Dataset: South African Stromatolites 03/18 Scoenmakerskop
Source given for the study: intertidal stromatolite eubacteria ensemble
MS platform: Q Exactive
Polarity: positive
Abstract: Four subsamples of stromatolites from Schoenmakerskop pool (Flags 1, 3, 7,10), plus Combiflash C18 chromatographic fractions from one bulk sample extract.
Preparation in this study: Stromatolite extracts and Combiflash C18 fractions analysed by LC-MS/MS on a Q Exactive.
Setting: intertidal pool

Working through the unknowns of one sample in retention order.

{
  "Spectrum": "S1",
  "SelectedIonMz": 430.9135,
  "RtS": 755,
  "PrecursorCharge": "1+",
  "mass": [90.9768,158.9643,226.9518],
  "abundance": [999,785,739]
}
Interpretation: Probably not a sample metabolite as such: salt cluster ion, C6H6O12Na7+.

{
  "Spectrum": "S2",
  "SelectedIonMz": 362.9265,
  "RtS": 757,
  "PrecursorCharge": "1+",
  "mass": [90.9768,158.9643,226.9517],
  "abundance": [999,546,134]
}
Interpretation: Probably not a sample metabolite as such: salt cluster ion, C5H5O10Na6+.

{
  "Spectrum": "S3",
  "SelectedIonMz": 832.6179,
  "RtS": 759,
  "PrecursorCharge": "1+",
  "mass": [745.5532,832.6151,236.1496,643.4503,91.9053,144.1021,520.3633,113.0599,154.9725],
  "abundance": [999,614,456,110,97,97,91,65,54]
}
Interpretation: Small ions: 144.1021 C7H14NO2+, 113.0599 C6H9O2+.

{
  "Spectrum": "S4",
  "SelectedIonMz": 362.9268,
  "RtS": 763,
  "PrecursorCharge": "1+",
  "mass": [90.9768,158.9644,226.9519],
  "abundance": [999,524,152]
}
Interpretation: Probably not a sample metabolite as such: salt cluster ion, C5H5O10Na6+.

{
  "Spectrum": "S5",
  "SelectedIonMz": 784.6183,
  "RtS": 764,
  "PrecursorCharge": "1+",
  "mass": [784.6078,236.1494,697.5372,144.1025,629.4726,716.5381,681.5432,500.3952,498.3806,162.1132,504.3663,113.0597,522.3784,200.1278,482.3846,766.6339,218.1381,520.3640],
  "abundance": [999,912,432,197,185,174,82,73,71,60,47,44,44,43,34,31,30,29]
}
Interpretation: Small ions: 162.1132 C7H16NO3+, 144.1025 C7H14NO2+.

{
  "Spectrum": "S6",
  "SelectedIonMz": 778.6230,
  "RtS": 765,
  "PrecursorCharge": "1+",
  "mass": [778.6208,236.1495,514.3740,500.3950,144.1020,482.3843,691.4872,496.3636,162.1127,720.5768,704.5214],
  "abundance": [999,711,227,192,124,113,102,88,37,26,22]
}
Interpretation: Small ions: 162.1127 C7H16NO3+, 144.1020 C7H14NO2+.

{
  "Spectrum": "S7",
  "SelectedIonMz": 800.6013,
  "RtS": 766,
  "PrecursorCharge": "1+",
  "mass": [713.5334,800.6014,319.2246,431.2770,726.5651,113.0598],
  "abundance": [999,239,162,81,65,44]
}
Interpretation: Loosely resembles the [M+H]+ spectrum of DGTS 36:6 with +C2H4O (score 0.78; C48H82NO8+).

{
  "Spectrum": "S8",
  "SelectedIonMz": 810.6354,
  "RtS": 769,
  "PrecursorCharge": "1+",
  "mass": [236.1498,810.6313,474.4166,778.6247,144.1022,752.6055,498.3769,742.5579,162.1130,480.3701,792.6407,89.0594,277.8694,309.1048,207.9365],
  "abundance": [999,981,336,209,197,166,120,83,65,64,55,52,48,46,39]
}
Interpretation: Small ions: 162.1130 C7H16NO3+, 144.1022 C7H14NO2+, 89.0594 C4H9O2+.

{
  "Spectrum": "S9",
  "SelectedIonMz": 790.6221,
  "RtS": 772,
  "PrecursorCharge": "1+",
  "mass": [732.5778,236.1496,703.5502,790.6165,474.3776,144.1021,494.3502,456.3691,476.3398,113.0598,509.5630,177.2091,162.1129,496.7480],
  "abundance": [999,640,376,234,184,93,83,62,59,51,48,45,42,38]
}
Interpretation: Small ions: 144.1021 C7H14NO2+, 113.0598 C6H9O2+.

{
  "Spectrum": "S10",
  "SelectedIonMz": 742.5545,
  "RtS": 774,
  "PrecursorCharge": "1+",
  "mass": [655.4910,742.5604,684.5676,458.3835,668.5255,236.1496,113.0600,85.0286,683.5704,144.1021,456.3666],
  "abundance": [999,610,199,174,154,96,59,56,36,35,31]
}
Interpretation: Small ions: 113.0600 C6H9O2+, 85.0286 C4H5O2+.

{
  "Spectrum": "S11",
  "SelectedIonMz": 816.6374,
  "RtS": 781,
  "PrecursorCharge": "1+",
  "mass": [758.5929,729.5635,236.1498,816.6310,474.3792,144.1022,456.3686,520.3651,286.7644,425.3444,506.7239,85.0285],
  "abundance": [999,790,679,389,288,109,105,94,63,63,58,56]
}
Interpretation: Small ions: 144.1022 C7H14NO2+, 85.0285 C4H5O2+.

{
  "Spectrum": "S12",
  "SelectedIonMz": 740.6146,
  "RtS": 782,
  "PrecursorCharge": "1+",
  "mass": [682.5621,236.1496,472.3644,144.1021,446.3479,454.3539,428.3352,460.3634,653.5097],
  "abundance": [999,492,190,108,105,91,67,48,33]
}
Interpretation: Candidate ion formulas, none certain: C42H82N3O7+, score 0.17. Small ions: 144.1021 C7H14NO2+.

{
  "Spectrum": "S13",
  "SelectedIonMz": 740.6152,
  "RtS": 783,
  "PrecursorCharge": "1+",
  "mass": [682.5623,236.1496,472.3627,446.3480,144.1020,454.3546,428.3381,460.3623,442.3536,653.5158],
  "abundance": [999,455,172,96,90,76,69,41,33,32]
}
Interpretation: Candidate ion formulas, none certain: C42H82N3O7+, score 0.21. Small ions: 144.1020 C7H14NO2+.

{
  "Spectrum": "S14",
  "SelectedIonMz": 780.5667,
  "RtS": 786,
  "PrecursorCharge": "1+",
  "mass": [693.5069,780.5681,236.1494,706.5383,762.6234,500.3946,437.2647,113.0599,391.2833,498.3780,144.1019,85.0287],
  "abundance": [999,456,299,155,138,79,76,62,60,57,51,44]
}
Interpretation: Small ions: 144.1019 C7H14NO2+, 113.0599 C6H9O2+.

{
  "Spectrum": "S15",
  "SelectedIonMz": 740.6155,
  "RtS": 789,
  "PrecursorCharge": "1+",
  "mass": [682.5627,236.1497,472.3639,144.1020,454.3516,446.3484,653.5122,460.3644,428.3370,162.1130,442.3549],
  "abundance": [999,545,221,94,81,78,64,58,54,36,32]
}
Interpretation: Candidate ion formulas, none certain: C42H82N3O7+, score 0.11. Small ions: 144.1020 C7H14NO2+.
